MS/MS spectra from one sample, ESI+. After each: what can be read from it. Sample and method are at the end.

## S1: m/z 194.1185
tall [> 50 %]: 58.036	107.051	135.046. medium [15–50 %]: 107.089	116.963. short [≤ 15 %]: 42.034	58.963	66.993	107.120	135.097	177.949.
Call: Tentative composition C11H16NO2+. A better scan would help confirm this. Much of the strong signal is not assigned to this ion. RT 13.5 min.

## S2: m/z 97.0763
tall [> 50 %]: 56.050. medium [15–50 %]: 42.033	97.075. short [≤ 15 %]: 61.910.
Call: Composition C5H9N2+; not identified further. A better scan would help confirm this. RT 10.1 min.
Peak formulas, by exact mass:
  m/z 42.033 C2H4N+
  m/z 56.050 C3H6N+
  m/z 97.075 precursor

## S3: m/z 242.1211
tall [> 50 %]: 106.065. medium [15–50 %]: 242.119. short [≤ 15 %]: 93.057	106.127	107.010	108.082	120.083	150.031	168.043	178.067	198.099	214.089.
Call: Tentative composition C12H20NO2S+. A better scan would help confirm this. RT 12.6 min.
Peak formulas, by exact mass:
  m/z 93.057 C6H7N+•
  m/z 106.065 C7H8N+
  m/z 214.089 C10H16NO2S+
  m/z 242.119 precursor

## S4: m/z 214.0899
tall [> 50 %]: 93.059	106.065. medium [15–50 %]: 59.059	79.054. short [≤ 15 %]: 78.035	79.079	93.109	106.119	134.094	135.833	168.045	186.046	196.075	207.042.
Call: Tentative composition C10H16NO2S+. A better scan would help confirm this. RT 11.2 min.
Peak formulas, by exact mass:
  m/z 79.054 C6H7+
  m/z 106.065 C7H8N+

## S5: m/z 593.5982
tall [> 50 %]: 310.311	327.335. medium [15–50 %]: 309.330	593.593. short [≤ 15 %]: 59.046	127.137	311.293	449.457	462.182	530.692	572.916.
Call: Composition C38H77N2O2+; not identified further. A better scan would help confirm this. RT 12.6 min.

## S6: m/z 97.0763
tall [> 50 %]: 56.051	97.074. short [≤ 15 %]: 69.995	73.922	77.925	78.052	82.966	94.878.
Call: Composition C5H9N2+; not identified further. A better scan would help confirm this. RT 12.6 min.

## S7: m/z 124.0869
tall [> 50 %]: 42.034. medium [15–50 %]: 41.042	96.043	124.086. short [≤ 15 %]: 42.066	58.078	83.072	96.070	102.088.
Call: [M+H]+ of C6H9N3; best candidate, uncertain: 3,3'-Iminobispropanenitrile, N#CCCNCCC#N. A better scan would help confirm this. RT 10.5 min.
Structure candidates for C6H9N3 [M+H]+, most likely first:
  3,3'-Iminobispropanenitrile, N#CCCNCCC#N (0.59)
  something else (0.41)
Peak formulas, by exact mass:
  m/z 42.034 C2H4N+
  m/z 124.086 precursor

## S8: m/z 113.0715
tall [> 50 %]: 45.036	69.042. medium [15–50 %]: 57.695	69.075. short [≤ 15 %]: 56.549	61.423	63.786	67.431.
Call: Composition C5H9N2O+; not identified further. A better scan would help confirm this. Much of the strong signal is not assigned to this ion. RT 9.7 min.

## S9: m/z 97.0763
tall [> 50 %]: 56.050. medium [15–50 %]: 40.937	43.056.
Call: Composition C5H9N2+; not identified further. A better scan would help confirm this. RT 13.2 min.
Peak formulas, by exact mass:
  m/z 56.050 C3H6N+

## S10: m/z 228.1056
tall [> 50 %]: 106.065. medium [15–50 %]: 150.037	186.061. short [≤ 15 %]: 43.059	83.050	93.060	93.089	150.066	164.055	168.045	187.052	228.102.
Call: Tentative composition C11H18NO2S+. This spectrum alone may not be enough to confirm it. RT 11.7 min.
Peak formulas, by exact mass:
  m/z 106.065 C7H8N+
  m/z 150.037 C8H8NS+
  m/z 228.102 precursor

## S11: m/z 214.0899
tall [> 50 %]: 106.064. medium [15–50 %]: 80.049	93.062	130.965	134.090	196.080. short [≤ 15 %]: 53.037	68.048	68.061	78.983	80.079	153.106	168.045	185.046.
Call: Ion C10H16NO2S+, likely [M+H]+ of C10H15NO2S; structure open. A better scan would help confirm this. RT 13.9 min.
Structure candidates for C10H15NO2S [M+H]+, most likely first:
  N-phenyl-N-propylmethanesulfonamide, CCCN(c1ccccc1)S(C)(=O)=O (0.14)
  something else (0.86)
Peak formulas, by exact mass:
  m/z 53.037 C4H5+
  m/z 80.049 C5H6N+
  m/z 106.064 C7H8N+

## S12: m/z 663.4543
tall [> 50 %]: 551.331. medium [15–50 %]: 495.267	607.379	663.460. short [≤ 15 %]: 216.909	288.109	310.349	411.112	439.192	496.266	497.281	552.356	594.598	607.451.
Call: Composition C42H64O4P+; not identified further. RT 10.4 min.

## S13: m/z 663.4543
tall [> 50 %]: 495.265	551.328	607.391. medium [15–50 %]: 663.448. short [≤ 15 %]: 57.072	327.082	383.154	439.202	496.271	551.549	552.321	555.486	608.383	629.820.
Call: Composition C42H64O4P+; not identified further. RT 11.8 min.

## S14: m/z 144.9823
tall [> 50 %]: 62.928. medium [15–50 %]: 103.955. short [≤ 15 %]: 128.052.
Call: Likely inorganic or metal-containing ion. RT 13.1 min.

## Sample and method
Sample origin: Mus musculus
Sample: method: Q-TOF positive mode, MS/MS, CSH column
Title: Metabolomics Workbench ST000321 - GNPS - Effects of LGG on current drinkers gut metabolism
Tags: Metabolomics Workbench, ST000321, Metabolomics
